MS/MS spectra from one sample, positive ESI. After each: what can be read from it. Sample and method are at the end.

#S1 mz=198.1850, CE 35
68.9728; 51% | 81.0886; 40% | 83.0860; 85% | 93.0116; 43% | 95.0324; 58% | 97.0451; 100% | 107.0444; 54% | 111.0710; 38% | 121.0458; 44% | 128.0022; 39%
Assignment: Best ion formula, uncertain: C12H24NO+. Some main peaks are unassigned, so the spectrum may be mixed. Eluted at 26.6 min.

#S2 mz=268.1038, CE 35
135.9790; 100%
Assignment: Best ion formula, uncertain: C10H14N5O4+. A better scan would help confirm this. Eluted at 24.5 min.

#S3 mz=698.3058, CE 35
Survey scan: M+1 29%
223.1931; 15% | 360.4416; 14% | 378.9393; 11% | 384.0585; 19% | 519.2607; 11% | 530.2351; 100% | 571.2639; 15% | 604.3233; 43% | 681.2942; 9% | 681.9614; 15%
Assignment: Tentative formulas, best first: C30H54NO13P2+ 0.44. Eluted at 19.4 min.

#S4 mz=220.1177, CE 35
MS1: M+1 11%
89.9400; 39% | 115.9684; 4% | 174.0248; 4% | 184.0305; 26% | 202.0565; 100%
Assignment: Best ion formula, uncertain: C9H18NO5+. A better scan would help confirm this. Some main peaks are unassigned, so the spectrum may be mixed. Eluted at 29.7 min.

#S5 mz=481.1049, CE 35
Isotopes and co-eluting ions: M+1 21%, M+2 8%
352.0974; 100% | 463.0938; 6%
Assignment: Tentative formulas, best first: C16H25N4O9S2+ 0.25; C21H19F2N2O9+ 0.09. Eluted at 24.2 min.

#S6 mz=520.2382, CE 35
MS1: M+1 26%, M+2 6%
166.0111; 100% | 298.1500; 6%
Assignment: Tentative formulas, best first: C23H38NO12+ 0.46. Eluted at 27.8 min.

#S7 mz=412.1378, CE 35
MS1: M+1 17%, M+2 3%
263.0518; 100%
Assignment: Tentative formulas, best first: C14H26N3O9S+ 0.18. Eluted at 20.3 min.

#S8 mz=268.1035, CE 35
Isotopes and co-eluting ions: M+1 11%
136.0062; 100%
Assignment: Best ion formula, uncertain: C10H14N5O4+. A better scan would help confirm this. Some main peaks are unassigned, so the spectrum may be mixed. Eluted at 24.5 min.

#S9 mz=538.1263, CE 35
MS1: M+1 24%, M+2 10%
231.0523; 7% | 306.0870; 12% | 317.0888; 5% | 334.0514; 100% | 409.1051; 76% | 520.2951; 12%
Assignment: Tentative formulas, best first: C32H21NNaO6+ 0.09. Eluted at 24.1 min.

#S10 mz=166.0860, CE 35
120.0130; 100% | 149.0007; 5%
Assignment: Best ion formula, uncertain: C9H12NO2+. Some main peaks are unassigned, so the spectrum may be mixed. Eluted at 28.5 min.

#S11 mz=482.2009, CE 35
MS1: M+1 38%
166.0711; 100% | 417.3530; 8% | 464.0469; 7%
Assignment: Tentative formulas, best first: C23H32NO10+ 0.14. Eluted at 29.1 min.

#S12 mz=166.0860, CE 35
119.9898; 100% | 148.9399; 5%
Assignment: Best ion formula, uncertain: C9H12NO2+. A better scan would help confirm this. Some main peaks are unassigned, so the spectrum may be mixed. Eluted at 28.9 min.

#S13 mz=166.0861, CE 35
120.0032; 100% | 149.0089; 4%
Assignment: Best ion formula, uncertain: C9H12NO2+. A better scan would help confirm this. Some main peaks are unassigned, so the spectrum may be mixed. Eluted at 28.8 min.

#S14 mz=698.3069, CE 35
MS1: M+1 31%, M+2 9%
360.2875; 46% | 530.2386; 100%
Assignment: Tentative formulas, best first: C39H44N3O9+ 0.12. Eluted at 25.0 min.

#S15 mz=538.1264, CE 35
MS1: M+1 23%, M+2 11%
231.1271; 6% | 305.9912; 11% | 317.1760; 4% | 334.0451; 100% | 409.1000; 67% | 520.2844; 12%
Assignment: No annotation. Eluted at 26.2 min.

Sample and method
Listed for the study as a whole: Petroselinum crispum, blank sample
MS platform: LTQ-FT (Thermo Fisher Scientific)
This injection: organism: Petroselinum crispum; cultivar: Paramount; treatment: cultivation shelf grown
Study: LC-MS analysis of parsley
